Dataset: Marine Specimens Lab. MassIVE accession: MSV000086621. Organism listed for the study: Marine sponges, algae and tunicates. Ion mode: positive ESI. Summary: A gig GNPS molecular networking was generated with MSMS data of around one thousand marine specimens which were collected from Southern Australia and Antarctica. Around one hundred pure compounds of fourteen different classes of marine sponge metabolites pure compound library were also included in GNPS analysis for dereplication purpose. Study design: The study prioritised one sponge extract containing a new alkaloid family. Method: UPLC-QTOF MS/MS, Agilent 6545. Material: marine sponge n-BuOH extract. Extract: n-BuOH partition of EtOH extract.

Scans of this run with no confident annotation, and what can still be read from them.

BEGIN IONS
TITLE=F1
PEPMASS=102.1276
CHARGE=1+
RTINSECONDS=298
58.065 100 C3H8N+ (C3H8 lost)
74.920 10
END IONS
Likely formula C6H15N ([M+H]+, ion C6H16N+). Class: Organonitrogen compounds. A better scan would help confirm this.
Structure candidates for C6H15N [M+H]+, most likely first: Triethylamine, CCN(CC)CC: 35%; 1,3-Dimethylbutylamine, CC(C)CC(C)N: 9%; Dipropylamine, CCCNCCC: 9%; N,N-dimethylbutylamine, CCCCN(C)C: 6%; hexylamine, CCCCCCN: 5%; something else: 36%

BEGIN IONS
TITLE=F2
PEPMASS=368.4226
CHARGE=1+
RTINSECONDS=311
60.081 100 C3H10N+
57.070 42 C4H9+
368.422 23 C25H54N+ precursor
58.067 5
71.089 5
69.070 4 C5H9+
85.100 4 C6H13+
128.138 3
202.156 3
203.110 3
113.132 3
106.064 2
83.086 2
86.108 2
60.044 1
310.301 1
62.926 1
END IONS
Likely docosyl(trimethyl)azanium, CCCCCCCCCCCCCCCCCCCCCC[N+](C)(C)C or a close isomer (C25H54N, [M]+). Class: Organonitrogen compounds.
Structure candidates for C25H54N [M]+, most likely first: docosyl(trimethyl)azanium, CCCCCCCCCCCCCCCCCCCCCC[N+](C)(C)C: 76%; something else: 24%

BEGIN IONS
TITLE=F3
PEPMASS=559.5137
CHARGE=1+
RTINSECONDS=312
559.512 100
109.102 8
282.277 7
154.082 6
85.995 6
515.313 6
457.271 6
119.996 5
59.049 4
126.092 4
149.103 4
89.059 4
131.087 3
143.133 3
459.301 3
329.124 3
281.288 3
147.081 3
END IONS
Composition C34H68N2NaO2+; not identified further. This ion alone may not settle the call.

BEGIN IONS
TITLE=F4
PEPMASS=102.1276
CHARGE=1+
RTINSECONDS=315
58.064 100 C3H8N+ (C3H8 lost)
59.067 13
74.923 11
58.375 2
END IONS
Likely formula C6H15N ([M+H]+, ion C6H16N+). Class: Organonitrogen compounds.
Structure candidates for C6H15N [M+H]+, most likely first: Triethylamine, CCN(CC)CC: 38%; 1,3-Dimethylbutylamine, CC(C)CC(C)N: 13%; Dipropylamine, CCCNCCC: 8%; something else: 41%

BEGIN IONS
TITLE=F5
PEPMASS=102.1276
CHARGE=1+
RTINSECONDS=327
58.065 100 C3H8N+ (C3H8 lost)
72.080 27 C4H10N+ (C2H6 lost)
END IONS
Likely Triethylamine, CCN(CC)CC (C6H15N, [M+H]+). Class: Organonitrogen compounds.
Structure candidates for C6H15N [M+H]+, most likely first: Triethylamine, CCN(CC)CC: 80%; something else: 20%

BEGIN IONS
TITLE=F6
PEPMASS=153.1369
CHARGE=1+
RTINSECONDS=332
69.069 100 C5H9+ (C4H8N2 lost)
55.055 100 C4H7+ (C5H10N2 lost)
125.106 89 C7H13N2+ (C2H4 lost)
111.094 82
96.085 74
54.033 74 C3H4N+ (C6H13N lost)
137.104 55
153.140 50 C9H17N2+ precursor
138.115 44
109.077 32 C6H9N2+ (C3H8 lost)
98.084 29
77.039 25 C6H5+ (C3H12N2 lost)
65.040 24
58.068 20
84.066 20
70.066 16 C4H8N+ (C5H9N lost)
97.086 16
83.061 12 C4H7N2+ (C5H10 lost)
END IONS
Ion formula probably C9H17N2+.

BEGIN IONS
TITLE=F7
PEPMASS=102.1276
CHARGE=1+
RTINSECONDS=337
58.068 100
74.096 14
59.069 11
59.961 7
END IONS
Likely formula C6H15N ([M+H]+, ion C6H16N+). Some main peaks are unassigned, so the spectrum may be mixed.

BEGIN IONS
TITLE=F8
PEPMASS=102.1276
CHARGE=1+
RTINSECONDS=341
58.066 100 C3H8N+ (C3H8 lost)
74.919 5
58.513 5
END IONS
Likely formula C6H15N ([M+H]+, ion C6H16N+). A better scan would help confirm this.
Structure candidates for C6H15N [M+H]+, most likely first: Triethylamine, CCN(CC)CC: 27%; 1,3-Dimethylbutylamine, CC(C)CC(C)N: 11%; Dipropylamine, CCCNCCC: 10%; something else: 52%

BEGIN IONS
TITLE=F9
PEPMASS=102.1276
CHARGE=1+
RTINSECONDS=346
58.066 100 C3H8N+ (C3H8 lost)
72.080 30 C4H10N+ (C2H6 lost)
50.003 17
58.237 3
END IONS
Likely formula C6H15N ([M+H]+, ion C6H16N+). Class: Organonitrogen compounds.
Structure candidates for C6H15N [M+H]+, most likely first: Triethylamine, CCN(CC)CC: 38%; hexylamine, CCCCCCN: 14%; 1,3-Dimethylbutylamine, CC(C)CC(C)N: 9%; something else: 39%

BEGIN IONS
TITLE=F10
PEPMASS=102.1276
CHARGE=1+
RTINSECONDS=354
58.065 100 C3H8N+ (C3H8 lost)
51.011 27
59.068 12
58.574 2
END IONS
Likely formula C6H15N ([M+H]+, ion C6H16N+). Class: Organonitrogen compounds.
Structure candidates for C6H15N [M+H]+, most likely first: Triethylamine, CCN(CC)CC: 38%; Dipropylamine, CCCNCCC: 10%; 1,3-Dimethylbutylamine, CC(C)CC(C)N: 9%; N,N-dimethylbutylamine, CCCCN(C)C: 7%; something else: 36%

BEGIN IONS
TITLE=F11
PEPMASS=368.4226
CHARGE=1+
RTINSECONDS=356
60.081 100 C3H10N+
368.423 46 C25H54N+ precursor
57.070 36 C4H9+
79.053 17
85.100 12 C6H13+
61.080 12
145.096 10
58.069 8
59.049 7
62.926 7
192.090 6
203.098 5
55.054 5 C4H7+
247.273 4
71.085 4
310.316 4
59.070 3
73.048 3
END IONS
Likely docosyl(trimethyl)azanium, CCCCCCCCCCCCCCCCCCCCCC[N+](C)(C)C or a close isomer (C25H54N, [M]+). Class: Organonitrogen compounds. A better scan would help confirm this.
Structure candidates for C25H54N [M]+, most likely first: docosyl(trimethyl)azanium, CCCCCCCCCCCCCCCCCCCCCC[N+](C)(C)C: 73%; something else: 27%

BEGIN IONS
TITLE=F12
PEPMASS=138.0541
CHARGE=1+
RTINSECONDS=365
55.934 100
65.038 41 C5H5+ (C2H3NO2 lost)
81.937 41
78.034 29 C5H4N+ (C2H4O2 lost)
53.038 28 C4H5+ (C3H3NO2 lost)
79.040 25
51.022 24 C4H3+ (C3H5NO2 lost)
92.049 23 C6H6N+ (CH2O2 lost)
93.056 21
57.934 19
52.030 16
80.048 15
82.936 13
94.067 13
50.014 11
66.042 10
59.929 9
56.943 8
END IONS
Composition C7H8NO2+; not identified further. Class: Pyridines and derivatives.

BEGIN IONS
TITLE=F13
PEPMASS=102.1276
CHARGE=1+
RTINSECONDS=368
58.065 100 C3H8N+ (C3H8 lost)
51.022 24
55.934 21
62.983 13
63.928 8
59.066 6
74.931 5
71.927 5
74.923 2
END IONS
[M+H]+ of C6H15N; best candidate, uncertain: Triethylamine, CCN(CC)CC. Class: Organonitrogen compounds. A better scan would help confirm this.
Structure candidates, most likely first: Triethylamine, CCN(CC)CC as [M+H]+: 62%; trimethyl(propyl)azanium, CCC[N+](C)(C)C as [M]+: 4%; something else: 34%

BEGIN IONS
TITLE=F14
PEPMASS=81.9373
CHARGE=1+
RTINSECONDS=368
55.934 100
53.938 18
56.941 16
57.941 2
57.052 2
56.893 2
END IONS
Reads as inorganic or metal-containing ion.

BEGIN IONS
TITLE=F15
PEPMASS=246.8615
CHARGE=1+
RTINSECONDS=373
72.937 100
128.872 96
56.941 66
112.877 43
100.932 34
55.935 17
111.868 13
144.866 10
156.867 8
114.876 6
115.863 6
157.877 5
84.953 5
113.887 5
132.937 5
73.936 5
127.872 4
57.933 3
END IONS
Reads as inorganic or metal-containing ion.
